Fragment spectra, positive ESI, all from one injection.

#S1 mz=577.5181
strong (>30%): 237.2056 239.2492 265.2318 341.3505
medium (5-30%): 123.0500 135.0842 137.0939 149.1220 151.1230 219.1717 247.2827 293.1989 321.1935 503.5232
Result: Best ion formula, uncertain: C37H69O4+. A better scan would help confirm this. Some main peaks are unassigned, so the spectrum may be mixed. RT 17.4 min.

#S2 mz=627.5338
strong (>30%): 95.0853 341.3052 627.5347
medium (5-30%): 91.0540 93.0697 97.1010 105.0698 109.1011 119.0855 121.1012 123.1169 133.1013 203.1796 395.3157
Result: Best ion formula, uncertain: C41H71O4+. RT 17.5 min.
Peak assignments: 627.5347 = C41H71O4+ (precursor); 395.3157 = C24H43O4+; 341.3052 = C21H41O3+; 203.1796 = C15H23+; 133.1013 = C10H13+; 123.1169 = C9H15+; 121.1012 = C9H13+; 119.0855 = C9H11+; 109.1011 = C8H13+; 105.0698 = C8H9+; 97.1010 = C7H13+; 95.0853 = C7H11+; 93.0697 = C7H9+; 91.0540 = C7H7+

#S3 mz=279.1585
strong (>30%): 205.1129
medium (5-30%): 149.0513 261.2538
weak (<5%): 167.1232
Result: Composition C16H23O4+; not identified further. A better scan would help confirm this. Some main peaks are unassigned, so the spectrum may be mixed. RT 17.6 min.

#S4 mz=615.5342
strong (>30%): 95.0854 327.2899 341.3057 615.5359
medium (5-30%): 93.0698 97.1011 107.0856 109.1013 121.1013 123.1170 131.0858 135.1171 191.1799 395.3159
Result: Best ion formula, uncertain: C40H71O4+. Class: Glycerolipids. (p = 0.87). RT 17.7 min.
Peak assignments: 615.5359 = C40H71O4+ (precursor); 395.3159 = C24H43O4+; 341.3057 = C21H41O3+; 327.2899 = C20H39O3+; 191.1799 = C14H23+; 135.1171 = C10H15+; 131.0858 = C10H11+; 123.1170 = C9H15+; 121.1013 = C9H13+; 109.1013 = C8H13+; 107.0856 = C8H11+; 97.1011 = C7H13+; 95.0854 = C7H11+; 93.0698 = C7H9+

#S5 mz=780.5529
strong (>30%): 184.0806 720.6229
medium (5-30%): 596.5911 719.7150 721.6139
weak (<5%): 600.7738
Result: Best ion formula, uncertain: C44H79NO8P+. A better scan would help confirm this. RT 17.9 min.

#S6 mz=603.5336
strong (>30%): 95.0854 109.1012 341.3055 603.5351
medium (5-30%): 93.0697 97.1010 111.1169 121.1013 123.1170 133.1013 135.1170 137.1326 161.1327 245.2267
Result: Ion C39H71O4+, likely [M+H-H2O]+ of C39H72O5; structure open. Class: Glycerolipids. (p = 0.89). RT 18.1 min.
Peak assignments: 603.5351 = C39H71O4+ (precursor); 341.3055 = C21H41O3+; 245.2267 = C18H29+; 161.1327 = C12H17+; 137.1326 = C10H17+; 135.1170 = C10H15+; 133.1013 = C10H13+; 123.1170 = C9H15+; 121.1013 = C9H13+; 111.1169 = C8H15+; 109.1012 = C8H13+; 97.1010 = C7H13+; 95.0854 = C7H11+; 93.0697 = C7H9+

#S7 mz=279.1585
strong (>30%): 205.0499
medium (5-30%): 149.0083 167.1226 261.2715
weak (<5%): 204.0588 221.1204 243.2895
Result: Composition C16H23O4+; not identified further. A better scan would help confirm this. Some main peaks are unassigned, so the spectrum may be mixed. RT 18.3 min.

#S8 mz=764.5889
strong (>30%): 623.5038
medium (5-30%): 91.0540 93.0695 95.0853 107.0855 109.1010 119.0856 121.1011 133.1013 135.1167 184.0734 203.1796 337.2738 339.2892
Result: By mass alone: 135.1167 C10H15+, 133.1013 C10H13+, 121.1011 C9H13+, 119.0856 C9H11+, 109.1010 C8H13+, 107.0855 C8H11+, 95.0853 C7H11+, 93.0695 C7H9+, 91.0540 C7H7+. RT 18.4 min.

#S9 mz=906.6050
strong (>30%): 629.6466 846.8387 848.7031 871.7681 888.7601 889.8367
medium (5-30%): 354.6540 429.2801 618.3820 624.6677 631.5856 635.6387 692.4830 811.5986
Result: Best ion formula, uncertain: C47H89NO13P+. A better scan would help confirm this. Some main peaks are unassigned, so the spectrum may be mixed. RT 18.6 min.

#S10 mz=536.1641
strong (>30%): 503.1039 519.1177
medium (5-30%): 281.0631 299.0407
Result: Likely siloxane background ion. A better scan would help confirm this. (p = 0.93). RT 18.8 min.

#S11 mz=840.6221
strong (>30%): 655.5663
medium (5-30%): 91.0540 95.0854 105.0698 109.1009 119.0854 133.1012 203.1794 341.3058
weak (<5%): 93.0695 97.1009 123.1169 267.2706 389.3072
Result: By mass alone: 133.1012 C10H13+, 119.0854 C9H11+, 109.1009 C8H13+, 105.0698 C8H9+, 95.0854 C7H11+, 91.0540 C7H7+. RT 18.9 min.

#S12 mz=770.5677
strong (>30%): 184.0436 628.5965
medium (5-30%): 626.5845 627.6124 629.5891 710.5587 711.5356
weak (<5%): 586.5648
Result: Best ion formula, uncertain: C43H81NO8P+. RT 19.6 min.
Peak assignments: 629.5891 = C42H77O3+

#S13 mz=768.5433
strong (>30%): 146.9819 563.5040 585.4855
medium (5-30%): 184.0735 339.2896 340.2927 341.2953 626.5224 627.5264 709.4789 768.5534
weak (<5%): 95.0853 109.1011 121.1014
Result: Best ion formula, uncertain: C43H77NO8P+. What was isolated is the M+2 isotope of that ion. (p = 0.81). RT 19.7 min.

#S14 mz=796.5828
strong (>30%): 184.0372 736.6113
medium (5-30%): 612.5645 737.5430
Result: Best ion formula, uncertain: C45H83NO8P+. Class: Glycerophospholipids. (p = 0.76). RT 19.9 min.
Peak assignments: 184.0372 = C4H11NO5P+

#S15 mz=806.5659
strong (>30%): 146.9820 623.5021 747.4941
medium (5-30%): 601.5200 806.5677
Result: Best ion formula, uncertain: C44H82NNaO8P+. Class: Glycerophospholipids. A better scan would help confirm this. (p = 0.73). RT 19.9 min.
Peak assignments: 806.5677 = C44H82NNaO8P+ (precursor); 747.4941 = C41H73NaO8P+ loss of C3H9N; 601.5200 = C39H69O4+; 146.9820 = C2H5NaO4P+

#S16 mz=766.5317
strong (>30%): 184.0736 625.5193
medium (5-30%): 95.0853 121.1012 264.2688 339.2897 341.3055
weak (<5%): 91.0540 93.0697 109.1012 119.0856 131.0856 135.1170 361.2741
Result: By mass alone: 121.1012 C9H13+, 95.0853 C7H11+. RT 20.0 min.

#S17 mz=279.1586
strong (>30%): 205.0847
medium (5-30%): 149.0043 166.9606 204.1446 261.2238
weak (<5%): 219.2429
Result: Composition C16H23O4+; not identified further. A better scan would help confirm this. RT 20.1 min.

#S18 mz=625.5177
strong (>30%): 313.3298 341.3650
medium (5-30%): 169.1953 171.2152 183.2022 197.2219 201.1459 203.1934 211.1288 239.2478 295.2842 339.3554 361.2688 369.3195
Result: Composition C41H69O4+; not identified further. A better scan would help confirm this. Some main peaks are unassigned, so the spectrum may be mixed. RT 20.2 min.

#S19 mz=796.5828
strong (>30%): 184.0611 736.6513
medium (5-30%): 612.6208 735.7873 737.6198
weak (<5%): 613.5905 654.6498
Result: Best ion formula, uncertain: C45H83NO8P+. RT 20.2 min.
Peak assignments: 184.0611 = C8H10NO4+

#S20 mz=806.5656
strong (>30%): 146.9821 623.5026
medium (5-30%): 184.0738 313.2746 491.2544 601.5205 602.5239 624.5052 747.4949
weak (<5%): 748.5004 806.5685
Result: Best ion formula, uncertain: C44H82NNaO8P+. Class: Glycerophospholipids. (p = 0.74). RT 20.3 min.
Peak assignments: 806.5685 = C44H82NNaO8P+ (precursor); 747.4949 = C41H73NaO8P+ loss of C3H9N; 601.5205 = C39H69O4+; 491.2544 = C25H41NaO6P+; 313.2746 = C19H37O3+; 146.9821 = C2H5NaO4P+

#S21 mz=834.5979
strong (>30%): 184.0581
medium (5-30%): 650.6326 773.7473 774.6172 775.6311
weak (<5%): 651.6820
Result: Best ion formula, uncertain: C48H85NO8P+. A better scan would help confirm this. RT 20.4 min.

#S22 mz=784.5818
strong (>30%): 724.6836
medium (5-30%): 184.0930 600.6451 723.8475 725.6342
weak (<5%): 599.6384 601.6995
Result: Best ion formula, uncertain: C44H83NO8P+. A better scan would help confirm this. Some main peaks are unassigned, so the spectrum may be mixed. RT 20.6 min.

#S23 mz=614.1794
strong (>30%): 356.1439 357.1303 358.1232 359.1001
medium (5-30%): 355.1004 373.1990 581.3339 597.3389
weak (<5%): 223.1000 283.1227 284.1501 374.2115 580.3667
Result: Candidate ion formulas, none certain: C29H32N3O10S+ 0.13. RT 20.7 min.

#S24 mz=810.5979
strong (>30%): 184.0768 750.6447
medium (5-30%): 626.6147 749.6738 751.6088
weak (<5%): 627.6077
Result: Best ion formula, uncertain: C46H85NO8P+. RT 20.8 min.

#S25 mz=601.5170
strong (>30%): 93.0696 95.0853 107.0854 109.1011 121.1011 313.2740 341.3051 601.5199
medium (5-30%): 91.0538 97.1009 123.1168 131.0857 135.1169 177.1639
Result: Best ion formula, uncertain: C39H69O4+. RT 20.8 min.
Peak assignments: 601.5199 = C39H69O4+ (precursor); 341.3051 = C21H41O3+; 313.2740 = C19H37O3+; 177.1639 = C13H21+; 135.1169 = C10H15+; 131.0857 = C10H11+; 123.1168 = C9H15+; 121.1011 = C9H13+; 109.1011 = C8H13+; 107.0854 = C8H11+; 97.1009 = C7H13+; 95.0853 = C7H11+; 93.0696 = C7H9+; 91.0538 = C7H7+

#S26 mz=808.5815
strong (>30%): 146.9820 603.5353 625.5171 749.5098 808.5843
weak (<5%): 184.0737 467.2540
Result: Best ion formula, uncertain: C44H84NNaO8P+. Class: Glycerophospholipids. (p = 0.64). RT 20.9 min.
Peak assignments: 808.5843 = C44H84NNaO8P+ (precursor); 749.5098 = C41H75NaO8P+ loss of C3H9N; 603.5353 = C39H71O4+; 467.2540 = C23H41NaO6P+; 146.9820 = C2H5NaO4P+

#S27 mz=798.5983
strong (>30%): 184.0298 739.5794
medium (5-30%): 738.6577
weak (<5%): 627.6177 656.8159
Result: Best ion formula, uncertain: C45H85NO8P+. Class: Glycerophospholipids. A better scan would help confirm this. (p = 0.90). RT 21.0 min.

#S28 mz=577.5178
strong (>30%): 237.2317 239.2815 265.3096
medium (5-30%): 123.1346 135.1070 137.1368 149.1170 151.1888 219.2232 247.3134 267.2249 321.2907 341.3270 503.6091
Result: Composition C37H69O4+; not identified further. A better scan would help confirm this. Some main peaks are unassigned, so the spectrum may be mixed. RT 21.1 min.

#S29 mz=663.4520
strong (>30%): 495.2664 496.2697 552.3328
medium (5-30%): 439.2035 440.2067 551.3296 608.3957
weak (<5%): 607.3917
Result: Likely Tris(2,4-di-tert-butylphenyl)phosphate, CC(C)(C)c1ccc(OP(=O)(Oc2ccc(C(C)(C)C)cc2C(C)(C)C)Oc2ccc(C(C)(C)C)cc2C(C)(C)C)c(C(C)(C)C)c1 (C42H63O4P, [M+H]+). RT 21.3 min.

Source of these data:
Source: Homo sapiens
MS platform: LTQ Orbitrap Velos
Study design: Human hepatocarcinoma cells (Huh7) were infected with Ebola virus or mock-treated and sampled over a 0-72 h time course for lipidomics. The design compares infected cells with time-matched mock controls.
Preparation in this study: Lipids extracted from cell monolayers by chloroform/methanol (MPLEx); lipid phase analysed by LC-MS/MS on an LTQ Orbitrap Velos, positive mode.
Time: 72 h
Material: hepatocarcinoma cell line cells
Extract: chloroform/methanol lipid phase (MPLEx)
Method: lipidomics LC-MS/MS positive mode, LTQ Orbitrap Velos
Treatment: Ebola virus infection
Study: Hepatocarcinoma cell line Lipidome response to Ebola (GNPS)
Keywords: omics, lipidomics, Ebola
Repository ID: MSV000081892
